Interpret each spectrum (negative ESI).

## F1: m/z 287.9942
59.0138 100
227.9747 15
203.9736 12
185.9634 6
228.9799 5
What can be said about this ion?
Ranked ion formulas (unconfirmed): C10H8Cl2N3O3- (score 0.21, explains 72%); C8H8N3O5P2- (score 0.19, explains 63%). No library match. It comes off at 5.8 min. Energy setting: 30.

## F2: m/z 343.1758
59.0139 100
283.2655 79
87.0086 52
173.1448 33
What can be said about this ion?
Best ion formula, uncertain: C17H27O7-. This scan alone may not settle the call. Confidence 0.86. The spectrum may be mixed. It comes off at 5.8 min. Energy setting: 30.
Peak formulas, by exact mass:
- m/z 59.0139 C2H3O2-
- m/z 87.0086 C3H3O3-

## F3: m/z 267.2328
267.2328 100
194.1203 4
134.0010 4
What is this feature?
The ion is C17H31O2-. This scan alone may not settle the call. It comes off at 5.8 min. Energy setting: 30.

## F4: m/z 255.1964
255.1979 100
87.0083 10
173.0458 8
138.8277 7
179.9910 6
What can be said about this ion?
The ion is C15H27O3-. The spectrum may be mixed. It comes off at 5.8 min. Energy setting: 30.

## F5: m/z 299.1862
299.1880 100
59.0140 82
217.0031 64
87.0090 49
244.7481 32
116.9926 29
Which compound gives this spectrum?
Best ion formula, uncertain: C16H27O5-. Confidence 0.60. The spectrum may be mixed. It comes off at 5.8 min. Energy setting: 30.
Peak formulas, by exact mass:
- m/z 59.0140 C2H3O2-
- m/z 87.0090 C3H3O3-
- m/z 299.1880 C16H27O5- precursor

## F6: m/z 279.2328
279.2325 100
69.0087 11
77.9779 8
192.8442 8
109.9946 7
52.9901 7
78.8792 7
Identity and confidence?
Best ion formula, uncertain: C18H31O2-. This scan alone may not settle the call. It comes off at 5.8 min. Energy setting: 30.

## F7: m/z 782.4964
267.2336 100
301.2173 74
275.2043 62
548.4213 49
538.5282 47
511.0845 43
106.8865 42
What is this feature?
Best ion formula, uncertain: C42H73NO10P-. Confidence 0.55. It comes off at 5.8 min. Energy setting: 30.
Peak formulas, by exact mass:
- m/z 267.2336 C17H31O2-
- m/z 301.2173 C20H29O2-

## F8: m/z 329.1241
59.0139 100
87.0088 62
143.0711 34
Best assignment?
Best ion formula, uncertain: C15H21O8-. This scan alone may not settle the call. Confidence 0.89. The spectrum may be mixed. It comes off at 5.8 min. Energy setting: 30.
Peak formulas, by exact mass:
- m/z 59.0139 C2H3O2-
- m/z 87.0088 C3H3O3-
- m/z 143.0711 C7H11O3-

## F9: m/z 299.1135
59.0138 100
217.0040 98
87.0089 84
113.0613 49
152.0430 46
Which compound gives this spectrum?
Best ion formula, uncertain: C14H19O7-. Confidence 0.54. The spectrum may be mixed. It comes off at 5.8 min. Energy setting: 30.
Peak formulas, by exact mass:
- m/z 59.0138 C2H3O2-
- m/z 87.0089 C3H3O3-
- m/z 113.0613 C6H9O2-

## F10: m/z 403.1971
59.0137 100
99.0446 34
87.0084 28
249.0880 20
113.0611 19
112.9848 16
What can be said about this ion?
Best ion formula, uncertain: C19H31O9-. Confidence 0.88. The spectrum may be mixed. It comes off at 5.8 min. Energy setting: 30.
Peak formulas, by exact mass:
- m/z 59.0137 C2H3O2-
- m/z 87.0084 C3H3O3-
- m/z 99.0446 C5H7O2-
- m/z 113.0611 C6H9O2-

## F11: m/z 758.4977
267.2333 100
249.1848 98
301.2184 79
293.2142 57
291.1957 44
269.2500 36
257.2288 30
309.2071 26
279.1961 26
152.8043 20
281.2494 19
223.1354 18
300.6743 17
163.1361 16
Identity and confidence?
Best ion formula, uncertain: C40H73NO10P-. Confidence 0.77. It comes off at 5.8 min. Energy setting: 30.
Peak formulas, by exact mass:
- m/z 163.1361 C11H17N-•
- m/z 267.2333 C17H31O2-
- m/z 279.1961 C17H27O3-
- m/z 281.2494 C18H33O2-
- m/z 291.1957 C18H27O3-
- m/z 293.2142 C21H27N-•
- m/z 309.2071 C18H29O4-

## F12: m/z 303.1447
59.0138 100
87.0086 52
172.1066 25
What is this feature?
Best ion formula, uncertain: C14H23O7-. Confidence 0.64. The spectrum may be mixed. It comes off at 5.8 min. Energy setting: 30.
Peak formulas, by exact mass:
- m/z 59.0138 C2H3O2-
- m/z 87.0086 C3H3O3-

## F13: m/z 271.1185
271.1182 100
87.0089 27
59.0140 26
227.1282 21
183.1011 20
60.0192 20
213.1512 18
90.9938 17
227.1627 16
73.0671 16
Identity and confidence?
The ion is C13H19O6-. This scan alone may not settle the call. It comes off at 5.8 min. Energy setting: 30.

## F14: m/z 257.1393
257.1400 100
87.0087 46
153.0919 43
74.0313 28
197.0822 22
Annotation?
Best ion formula, uncertain: C13H21O5-. Confidence 0.81. The spectrum may be mixed. It comes off at 5.8 min. Energy setting: 30.
Peak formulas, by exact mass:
- m/z 87.0087 C3H3O3-
- m/z 153.0919 C9H13O2-
- m/z 197.0822 C10H13O4- (loss of C3H8O)
- m/z 257.1400 C13H21O5- precursor

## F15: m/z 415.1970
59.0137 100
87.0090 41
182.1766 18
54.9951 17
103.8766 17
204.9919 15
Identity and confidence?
The ion is C20H31O9-. This scan alone may not settle the call. Confidence 0.94. The spectrum may be mixed. It comes off at 5.8 min. Energy setting: 30.
Peak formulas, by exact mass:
- m/z 59.0137 C2H3O2-
- m/z 87.0090 C3H3O3-

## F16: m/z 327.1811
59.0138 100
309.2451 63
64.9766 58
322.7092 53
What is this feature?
Best ion formula, uncertain: C17H27O6-. The spectrum may be mixed. It comes off at 5.8 min. Energy setting: 30.

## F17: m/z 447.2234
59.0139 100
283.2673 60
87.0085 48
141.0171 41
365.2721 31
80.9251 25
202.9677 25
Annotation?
Best ion formula, uncertain: C21H35O10-. This scan alone may not settle the call. Some main peaks are unassigned, so the spectrum may be mixed. The spectrum may be mixed. It comes off at 5.8 min. Energy setting: 30.

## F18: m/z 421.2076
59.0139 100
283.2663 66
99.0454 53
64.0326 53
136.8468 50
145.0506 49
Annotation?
Best ion formula, uncertain: C19H33O10-. This scan alone may not settle the call. Confidence 0.83. It comes off at 5.8 min. Energy setting: 30.
Peak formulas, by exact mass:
- m/z 59.0139 C2H3O2-
- m/z 64.0326 C5H4-•
- m/z 99.0454 C5H7O2-
- m/z 145.0506 C6H9O4-

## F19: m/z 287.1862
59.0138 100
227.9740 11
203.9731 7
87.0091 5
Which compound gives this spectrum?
Best ion formula, uncertain: C15H27O5-. Another ion of the same compound would help confirm this. Confidence 0.80. The spectrum may be mixed. It comes off at 5.8 min. Energy setting: 30.
Peak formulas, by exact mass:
- m/z 59.0138 C2H3O2-
- m/z 87.0091 C3H3O3-

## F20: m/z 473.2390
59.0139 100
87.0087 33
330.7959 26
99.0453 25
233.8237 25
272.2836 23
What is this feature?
Best ion formula, uncertain: C23H37O10-. This scan alone may not settle the call. Confidence 0.83. The spectrum may be mixed. It comes off at 5.8 min. Energy setting: 30.
Peak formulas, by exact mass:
- m/z 59.0139 C2H3O2-
- m/z 87.0087 C3H3O3-
- m/z 99.0453 C5H7O2-

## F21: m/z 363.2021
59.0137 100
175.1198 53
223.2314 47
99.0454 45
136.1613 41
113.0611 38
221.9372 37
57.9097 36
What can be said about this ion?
Best ion formula, uncertain: C17H31O8-. This scan alone may not settle the call. Some main peaks are unassigned, so the spectrum may be mixed. The spectrum may be mixed. It comes off at 5.8 min. Energy setting: 30.

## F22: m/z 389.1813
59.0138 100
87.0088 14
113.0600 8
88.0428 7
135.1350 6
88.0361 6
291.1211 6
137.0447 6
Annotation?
The ion is C18H29O9-. This scan alone may not settle the call. Confidence 0.96. The spectrum may be mixed. It comes off at 5.8 min. Energy setting: 30.
Peak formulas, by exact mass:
- m/z 59.0138 C2H3O2-
- m/z 87.0088 C3H3O3-
- m/z 113.0600 C6H9O2-
- m/z 137.0447 C4H9O5-

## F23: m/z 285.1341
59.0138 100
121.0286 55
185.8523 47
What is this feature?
Best ion formula, uncertain: C14H21O6-. Confidence 0.89. The spectrum may be mixed. It comes off at 5.8 min. Energy setting: 30.
Peak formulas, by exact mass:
- m/z 59.0138 C2H3O2-
- m/z 121.0286 C7H5O2-

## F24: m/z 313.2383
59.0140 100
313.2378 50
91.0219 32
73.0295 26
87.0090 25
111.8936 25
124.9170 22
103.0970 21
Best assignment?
Best ion formula, uncertain: C18H33O4-. Confidence 0.57. The spectrum may be mixed. It comes off at 5.8 min. Energy setting: 30.
Peak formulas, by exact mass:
- m/z 59.0140 C2H3O2-
- m/z 73.0295 C3H5O2-
- m/z 87.0090 C3H3O3-
- m/z 313.2378 C18H33O4- precursor

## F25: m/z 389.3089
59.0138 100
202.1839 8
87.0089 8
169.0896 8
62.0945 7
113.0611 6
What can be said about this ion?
Ranked ion formulas (unconfirmed): C22H45O3S- (score 0.25, explains 65%). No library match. The spectrum may be mixed. It comes off at 5.8 min. Energy setting: 30.

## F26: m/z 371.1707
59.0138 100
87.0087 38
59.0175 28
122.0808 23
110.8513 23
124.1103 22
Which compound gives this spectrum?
Best ion formula, uncertain: C18H27O8-. Confidence 0.62. The spectrum may be mixed. It comes off at 5.8 min. Energy setting: 30.
Peak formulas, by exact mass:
- m/z 59.0138 C2H3O2-
- m/z 87.0087 C3H3O3-

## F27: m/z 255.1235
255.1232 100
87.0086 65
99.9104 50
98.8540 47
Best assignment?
Best ion formula, uncertain: C13H19O5-. The spectrum may be mixed. It comes off at 5.8 min. Energy setting: 30.

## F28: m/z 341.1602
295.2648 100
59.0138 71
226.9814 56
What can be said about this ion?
Best ion formula, uncertain: C17H25O7-. This scan alone may not settle the call. The spectrum may be mixed. It comes off at 5.8 min. Energy setting: 30.

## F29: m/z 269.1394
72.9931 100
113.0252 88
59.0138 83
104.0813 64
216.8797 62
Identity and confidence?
Best ion formula, uncertain: C14H21O5-. Confidence 0.69. The spectrum may be mixed. It comes off at 5.8 min. Energy setting: 30.
Peak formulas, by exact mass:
- m/z 59.0138 C2H3O2-
- m/z 72.9931 C2HO3-
- m/z 113.0252 C5H5O3-

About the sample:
Species: Caenorhabditis elegans
Acquired on: Thermo Orbitrap ID-X Tribrid
Study design: Lipidomics of C. elegans comparing wild type, osm-8 null mutants and osm-8; ptr-23 double mutants grown under isotonic conditions. The study asks how skin-expressed osm-8 and ptr-23 alter lysosomal lipids such as BMP.
Run details: method: negative mode lipidomics, C18; genotype: wild type; time: day 1 adult; medium: NGM plates with OP50, 51 mM NaCl; material: whole worms (day 1 adults)
Project: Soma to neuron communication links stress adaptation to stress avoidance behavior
